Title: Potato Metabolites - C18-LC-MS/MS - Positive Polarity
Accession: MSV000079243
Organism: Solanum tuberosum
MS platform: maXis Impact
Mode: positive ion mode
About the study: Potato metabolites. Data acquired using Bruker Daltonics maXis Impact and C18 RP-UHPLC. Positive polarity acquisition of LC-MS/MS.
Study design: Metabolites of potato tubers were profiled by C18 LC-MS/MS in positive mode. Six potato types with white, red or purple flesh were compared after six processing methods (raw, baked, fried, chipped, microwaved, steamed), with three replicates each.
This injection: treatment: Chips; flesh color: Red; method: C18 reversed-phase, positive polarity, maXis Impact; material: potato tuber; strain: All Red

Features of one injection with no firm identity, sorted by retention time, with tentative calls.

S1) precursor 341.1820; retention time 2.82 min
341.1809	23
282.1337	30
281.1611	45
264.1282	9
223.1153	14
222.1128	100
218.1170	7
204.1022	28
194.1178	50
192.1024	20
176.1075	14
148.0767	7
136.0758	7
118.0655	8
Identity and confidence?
Mass differences fit C2H4O2 to 281.1611. Candidate ion formulas, none certain: C15H25N4O5+ (score 0.62, explains 96%). Top candidate: [M+H]+ of C15H24N4O5. Under C15H25N4O5+: fragments: 282.1337 C14H20NO5+, 281.1611 C13H21N4O3+, 222.1128 C12H16NO3+, 218.1170 C13H16NO2+, 204.1022 C12H14NO2+, 194.1178 C11H16NO2+, 192.1024 C11H14NO2+, 176.1075 C11H14NO+, 148.0767 C9H10NO+, 136.0758 C8H10NO+, 118.0655 C8H8N+.

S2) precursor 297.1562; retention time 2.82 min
297.1553	7	C13H21N4O4+ (precursor)
279.1451	7	C13H19N4O3+ loss of H2O
234.1225	8	C12H16N3O2+ loss of CH5NO2
219.1125	22	C12H15N2O2+ loss of CH6N2O2
205.0966	8	C11H13N2O2+ loss of C2H8N2O2
193.1036	10
192.1018	73	C11H14NO2+
188.0715	6	C11H10NO2+
177.1021	7	C10H13N2O+
160.0759	18	C10H10NO+
159.0919	20	C10H11N2+
133.0833	14
132.0807	100	C9H10N+
117.0563	10	C8H7N+•
What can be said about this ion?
Tentative composition C13H21N4O4+.
Chance of each structure for C13H20N4O4 [M+H]+: COC(=O)C(CCCNC(=N)N)n1c(C=O)ccc1CO (in silico), p=15% | none of these, p=85%

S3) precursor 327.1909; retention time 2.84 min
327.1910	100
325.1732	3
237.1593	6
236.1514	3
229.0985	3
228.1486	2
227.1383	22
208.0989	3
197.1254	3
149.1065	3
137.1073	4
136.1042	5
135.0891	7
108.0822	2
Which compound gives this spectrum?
By mass alone: 137.1073 C8H13N2+. Candidate ion formulas, none certain: C16H27N2O5+ (score 0.25, explains 66%).

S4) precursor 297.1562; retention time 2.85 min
297.1548	4	C13H21N4O4+ (precursor)
279.1459	7	C13H19N4O3+ loss of H2O
234.1237	6	C12H16N3O2+ loss of CH5NO2
219.1124	20	C12H15N2O2+ loss of CH6N2O2
205.0974	7	C11H13N2O2+ loss of C2H8N2O2
193.1042	7
192.1021	58	C11H14NO2+
188.0715	6	C11H10NO2+
177.1016	7	C10H13N2O+
160.0761	13	C10H10NO+
159.0920	16	C10H11N2+
133.0827	10
132.0807	100	C9H10N+
117.0573	12	C8H7N+•
Which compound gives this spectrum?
Tentative composition C13H21N4O4+.
Chance of each structure for C13H20N4O4 [M+H]+: COC(=O)C(CCCNC(=N)N)n1c(C=O)ccc1CO (in silico), p=15% | none of these, p=85%

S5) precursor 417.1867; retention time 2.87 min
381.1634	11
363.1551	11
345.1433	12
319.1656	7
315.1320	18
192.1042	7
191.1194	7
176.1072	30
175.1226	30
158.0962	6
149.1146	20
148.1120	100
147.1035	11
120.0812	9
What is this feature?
Mass differences fit 2 H2O to 381.1634, 3 H2O to 363.1551. By mass alone: 158.0962 C11H12N+, 148.1120 C10H14N+, 120.0812 C8H10N+.

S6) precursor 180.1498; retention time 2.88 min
164.1232	11
163.1218	51	C10H15N2+ loss of NH3
133.0753	25
122.0791	11
122.0565	14
121.0756	63	C7H9N2+ loss of C3H9N
119.0588	19
109.0726	14
109.0522	11
108.0686	100	C6H8N2+•
107.0575	50
93.0599	12
93.0445	28	C5H5N2+ loss of C5H13N
89.0396	11	C7H5+ loss of C3H13N3
Identity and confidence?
C10H18N3+; most likely C10H17N3 as [M+H]+. No structure assigned.
Chance of each structure for C10H17N3 [M+H]+: 4-N-(2-aminoethyl)-4-N-ethylbenzene-1,4-diamine, CCN(CCN)c1ccc(N)cc1, p=18% | none of these, p=82%

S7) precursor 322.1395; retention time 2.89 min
322.1384	38	C15H20N3O5+ (precursor)
320.1562	30
304.1335	30
262.1186	33	C13H16N3O3+ loss of C2H4O2
244.1070	58	C13H14N3O2+ loss of C2H6O3
221.1109	33
220.1082	91	C11H14N3O2+
216.1122	26	C12H14N3O+
215.1066	19	C14H15O2+
214.1007	25
205.0942	19
202.0973	100	C11H12N3O+
195.1130	23	C10H15N2O2+
135.0904	18	C8H11N2+
Annotation?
C15H20N3O5+; most likely C15H19N3O5 as [M+H]+. No structure assigned.
Chance of each structure for C15H19N3O5 [M+H]+: Carboquone, COC(COC(N)=O)C1=C(N2CC2)C(=O)C(C)=C(N2CC2)C1=O, p=33% | Cc1ccc(-c2n[nH]c(C3OC(CO)C(O)C(O)C3O)n2)cc1, p=5% | CC(=O)N(C(C)=O)c1cc(N2CCOCC2)c([N+](=O)[O-])cc1C, p=4% | none of these, p=58%

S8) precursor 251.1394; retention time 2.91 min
191.0925	6
177.1009	6	C10H13N2O+ loss of C3H6O2
164.0435	7
163.0937	10
163.0394	100	C9H7O3+ loss of C4H12N2
145.0741	7
145.0286	47
137.1028	7
135.0429	37	C8H7O2+
134.0601	6	C8H8NO+
133.0768	8	C8H9N2+
118.0347	6
117.0332	21	C8H5O+
89.0384	10	C7H5+
Identity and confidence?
[M+H]+ of C13H18N2O3; best candidate, uncertain: Caffeoyl putrescin, NCCCCNC(=O)C=Cc1ccc(O)c(O)c1.
Chance of each structure for C13H18N2O3 [M+H]+: Caffeoyl putrescin, NCCCCNC(=O)C=Cc1ccc(O)c(O)c1, p=54% | none of these, p=46%
